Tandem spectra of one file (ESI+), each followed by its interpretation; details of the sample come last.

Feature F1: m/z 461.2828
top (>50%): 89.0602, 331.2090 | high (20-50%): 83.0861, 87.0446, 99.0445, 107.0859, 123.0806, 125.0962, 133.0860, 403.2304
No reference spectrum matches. No formula scored well. By mass alone: 107.0859 C8H11+, 99.0445 C5H7O2+, 89.0602 C4H9O2+, 87.0446 C4H7O2+, 83.0861 C6H11+. RT = 3.5 min

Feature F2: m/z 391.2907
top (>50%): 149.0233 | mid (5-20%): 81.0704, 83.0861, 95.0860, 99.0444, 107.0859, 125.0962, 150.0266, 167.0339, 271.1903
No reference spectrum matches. No formula scored well. By mass alone: 107.0859 C8H11+, 99.0444 C5H7O2+, 95.0860 C7H11+, 83.0861 C6H11+, 81.0704 C6H9+. RT = 3.5 min

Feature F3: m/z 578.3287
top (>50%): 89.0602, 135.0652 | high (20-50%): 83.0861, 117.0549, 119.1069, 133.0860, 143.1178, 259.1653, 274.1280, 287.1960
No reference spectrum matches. No formula scored well. By mass alone: 119.1069 C6H15O2+, 117.0549 C5H9O3+, 89.0602 C4H9O2+, 83.0861 C6H11+. RT = 3.6 min

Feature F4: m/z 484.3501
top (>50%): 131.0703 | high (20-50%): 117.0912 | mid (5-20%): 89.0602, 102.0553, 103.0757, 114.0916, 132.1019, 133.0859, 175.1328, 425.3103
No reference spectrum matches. No formula scored well. By mass alone: 117.0912 C6H13O2+, 114.0916 C6H12NO+, 103.0757 C5H11O2+, 102.0553 C4H8NO2+, 89.0602 C4H9O2+. RT = 3.7 min

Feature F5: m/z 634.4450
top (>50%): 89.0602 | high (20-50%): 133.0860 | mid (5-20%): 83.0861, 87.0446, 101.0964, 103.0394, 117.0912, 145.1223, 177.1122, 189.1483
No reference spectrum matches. Formula candidates: C33H65NO8P+ 0.47. By mass alone: 117.0912 C6H13O2+, 101.0964 C6H13O+, 89.0602 C4H9O2+, 87.0446 C4H7O2+, 83.0861 C6H11+. RT = 3.7 min

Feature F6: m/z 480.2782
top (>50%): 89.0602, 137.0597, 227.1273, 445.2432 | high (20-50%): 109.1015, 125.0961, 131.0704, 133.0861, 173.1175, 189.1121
Tentative composition C22H42NO10+. RT = 3.8 min

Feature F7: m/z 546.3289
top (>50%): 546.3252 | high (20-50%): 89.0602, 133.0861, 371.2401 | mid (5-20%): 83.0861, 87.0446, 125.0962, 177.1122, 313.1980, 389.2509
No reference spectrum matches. No formula scored well. By mass alone: 89.0602 C4H9O2+, 87.0446 C4H7O2+, 83.0861 C6H11+. RT = 3.9 min

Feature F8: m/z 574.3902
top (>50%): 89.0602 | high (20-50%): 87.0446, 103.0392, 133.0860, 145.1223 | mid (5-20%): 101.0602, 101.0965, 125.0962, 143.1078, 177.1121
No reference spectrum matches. No formula scored well. By mass alone: 103.0392 C4H7O3+, 101.0965 C6H13O+, 101.0602 C5H9O2+, 89.0602 C4H9O2+, 87.0446 C4H7O2+. RT = 4.0 min

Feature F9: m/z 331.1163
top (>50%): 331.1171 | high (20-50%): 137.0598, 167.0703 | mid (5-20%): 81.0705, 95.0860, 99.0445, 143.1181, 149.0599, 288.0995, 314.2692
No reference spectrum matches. No formula scored well. By mass alone: 143.1181 C7H15N2O+, 99.0445 C5H7O2+, 95.0860 C7H11+, 81.0705 C6H9+. RT = 4.0 min

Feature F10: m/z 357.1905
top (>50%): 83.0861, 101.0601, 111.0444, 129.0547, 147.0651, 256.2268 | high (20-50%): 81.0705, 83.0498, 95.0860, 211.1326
The ion is C18H29O7+. A better scan would help confirm this. (p = 0.92). RT = 4.0 min

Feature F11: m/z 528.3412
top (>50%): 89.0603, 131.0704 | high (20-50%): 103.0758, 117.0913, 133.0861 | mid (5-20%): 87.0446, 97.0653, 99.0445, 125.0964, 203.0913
Ion C24H50NO11+, likely [M+NH4]+ of C24H46O11; structure open. (p = 0.77). RT = 4.0 min

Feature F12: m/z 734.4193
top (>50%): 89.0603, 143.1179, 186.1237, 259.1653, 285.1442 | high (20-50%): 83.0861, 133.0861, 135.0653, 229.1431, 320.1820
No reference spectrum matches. No formula scored well. By mass alone: 89.0603 C4H9O2+, 83.0861 C6H11+. RT = 4.0 min

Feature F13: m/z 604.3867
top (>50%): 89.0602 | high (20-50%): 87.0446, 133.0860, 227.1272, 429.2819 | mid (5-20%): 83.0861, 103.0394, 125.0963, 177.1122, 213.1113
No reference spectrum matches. No formula scored well. By mass alone: 103.0394 C4H7O3+, 89.0602 C4H9O2+, 87.0446 C4H7O2+, 83.0861 C6H11+. RT = 4.1 min

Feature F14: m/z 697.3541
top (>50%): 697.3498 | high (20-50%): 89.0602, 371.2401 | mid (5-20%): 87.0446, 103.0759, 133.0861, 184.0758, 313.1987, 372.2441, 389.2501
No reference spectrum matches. Formula candidates: C34H53N2O13+ 0.09. By mass alone: 103.0759 C5H11O2+, 89.0602 C4H9O2+, 87.0446 C4H7O2+. RT = 4.2 min

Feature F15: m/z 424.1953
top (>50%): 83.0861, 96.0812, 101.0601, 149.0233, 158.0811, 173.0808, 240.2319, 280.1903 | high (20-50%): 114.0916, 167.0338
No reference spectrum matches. Formula candidates: C21H30NO8+ 0.33. By mass alone: 114.0916 C6H12NO+, 101.0601 C5H9O2+, 96.0812 C6H10N+, 83.0861 C6H11+. RT = 4.2 min

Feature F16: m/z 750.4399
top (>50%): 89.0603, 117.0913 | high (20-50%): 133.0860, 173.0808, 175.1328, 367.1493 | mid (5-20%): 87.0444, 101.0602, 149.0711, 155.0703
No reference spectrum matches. No formula scored well. By mass alone: 117.0913 C6H13O2+, 101.0602 C5H9O2+, 89.0603 C4H9O2+, 87.0444 C4H7O2+. RT = 4.4 min

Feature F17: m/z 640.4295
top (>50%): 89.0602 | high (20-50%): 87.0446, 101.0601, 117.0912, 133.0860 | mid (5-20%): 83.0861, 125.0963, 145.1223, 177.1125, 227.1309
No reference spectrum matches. No formula scored well. By mass alone: 117.0912 C6H13O2+, 101.0601 C5H9O2+, 89.0602 C4H9O2+, 87.0446 C4H7O2+, 83.0861 C6H11+. RT = 4.4 min

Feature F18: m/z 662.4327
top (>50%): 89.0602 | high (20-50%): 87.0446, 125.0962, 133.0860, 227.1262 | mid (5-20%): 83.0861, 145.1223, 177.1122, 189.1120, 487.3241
Tentative composition C30H64NO14+. (p = 0.58). RT = 4.4 min

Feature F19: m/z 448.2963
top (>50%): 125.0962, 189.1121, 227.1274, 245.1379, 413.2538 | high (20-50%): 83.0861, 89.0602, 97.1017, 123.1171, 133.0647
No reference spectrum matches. No formula scored well. By mass alone: 123.1171 C9H15+, 97.1017 C7H13+, 89.0602 C4H9O2+, 83.0861 C6H11+. RT = 4.5 min

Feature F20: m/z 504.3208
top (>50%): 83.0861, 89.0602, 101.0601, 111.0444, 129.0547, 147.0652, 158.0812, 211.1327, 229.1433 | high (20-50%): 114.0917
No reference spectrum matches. No formula scored well. By mass alone: 129.0547 C6H9O3+, 111.0444 C6H7O2+, 101.0601 C5H9O2+, 89.0602 C4H9O2+, 83.0861 C6H11+. RT = 4.5 min

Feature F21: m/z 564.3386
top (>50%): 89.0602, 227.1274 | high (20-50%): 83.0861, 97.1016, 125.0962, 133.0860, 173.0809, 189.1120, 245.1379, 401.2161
Tentative composition C27H50NO11+. RT = 4.5 min

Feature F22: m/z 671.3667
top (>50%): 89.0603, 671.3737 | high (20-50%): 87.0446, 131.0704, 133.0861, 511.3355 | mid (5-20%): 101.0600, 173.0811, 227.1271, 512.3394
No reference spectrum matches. No formula scored well. By mass alone: 101.0600 C5H9O2+, 89.0603 C4H9O2+, 87.0446 C4H7O2+. RT = 4.5 min

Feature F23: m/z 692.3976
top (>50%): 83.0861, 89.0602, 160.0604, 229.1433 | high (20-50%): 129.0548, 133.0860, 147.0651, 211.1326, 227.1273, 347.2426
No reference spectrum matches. No formula scored well. By mass alone: 129.0548 C6H9O3+, 89.0602 C4H9O2+, 83.0861 C6H11+. RT = 4.5 min

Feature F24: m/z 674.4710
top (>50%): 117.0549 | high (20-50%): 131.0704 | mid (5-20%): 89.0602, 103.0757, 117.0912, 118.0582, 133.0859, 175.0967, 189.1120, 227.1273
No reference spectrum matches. No formula scored well. By mass alone: 117.0912 C6H13O2+, 117.0549 C5H9O3+, 103.0757 C5H11O2+, 89.0602 C4H9O2+. RT = 4.6 min

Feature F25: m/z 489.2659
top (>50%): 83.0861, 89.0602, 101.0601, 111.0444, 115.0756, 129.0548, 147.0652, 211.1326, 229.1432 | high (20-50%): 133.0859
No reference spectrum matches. No formula scored well. By mass alone: 129.0548 C6H9O3+, 115.0756 C6H11O2+, 111.0444 C6H7O2+, 89.0602 C4H9O2+, 83.0861 C6H11+. RT = 4.6 min

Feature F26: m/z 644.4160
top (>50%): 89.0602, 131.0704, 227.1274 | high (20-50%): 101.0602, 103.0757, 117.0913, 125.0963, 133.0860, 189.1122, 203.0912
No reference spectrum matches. Formula candidates: C37H58NO8+ 0.63. By mass alone: 117.0913 C6H13O2+, 103.0757 C5H11O2+, 101.0602 C5H9O2+, 89.0602 C4H9O2+. RT = 4.7 min

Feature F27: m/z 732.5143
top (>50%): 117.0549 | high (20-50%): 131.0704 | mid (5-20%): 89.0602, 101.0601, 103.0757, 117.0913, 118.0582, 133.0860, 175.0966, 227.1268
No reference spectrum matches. Formula candidates: C39H75NO9P+ 0.24; C41H70N3O8+ 0.08. By mass alone: 131.0704 C6H11O3+, 117.0913 C6H13O2+, 117.0549 C5H9O3+, 103.0757 C5H11O2+, 89.0602 C4H9O2+. RT = 4.9 min

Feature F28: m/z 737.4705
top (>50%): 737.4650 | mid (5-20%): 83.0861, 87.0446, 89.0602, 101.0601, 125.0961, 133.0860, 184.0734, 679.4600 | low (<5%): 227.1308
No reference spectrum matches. No formula scored well. By mass alone: 101.0601 C5H9O2+, 89.0602 C4H9O2+, 87.0446 C4H7O2+, 83.0861 C6H11+. RT = 4.9 min

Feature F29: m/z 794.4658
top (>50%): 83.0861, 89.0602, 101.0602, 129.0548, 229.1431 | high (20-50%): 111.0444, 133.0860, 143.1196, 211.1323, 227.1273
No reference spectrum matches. No formula scored well. By mass alone: 129.0548 C6H9O3+, 111.0444 C6H7O2+, 101.0602 C5H9O2+, 89.0602 C4H9O2+, 83.0861 C6H11+. RT = 5.0 min

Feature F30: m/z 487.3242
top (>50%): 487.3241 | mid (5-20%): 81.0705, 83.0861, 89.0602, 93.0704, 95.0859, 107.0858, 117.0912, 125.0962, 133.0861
Ion C24H48NaO8+, likely [M+Na]+ of C24H48O8; structure open. Another ion of the same compound would help confirm this. (p = 0.74). RT = 5.0 min

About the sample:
Organism or sample type: Homo sapiens
Acquired on: Q Exactive
Study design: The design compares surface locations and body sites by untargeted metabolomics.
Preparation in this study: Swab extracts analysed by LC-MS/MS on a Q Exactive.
Material: skin swab
Dataset: MS Human habitat Group 3
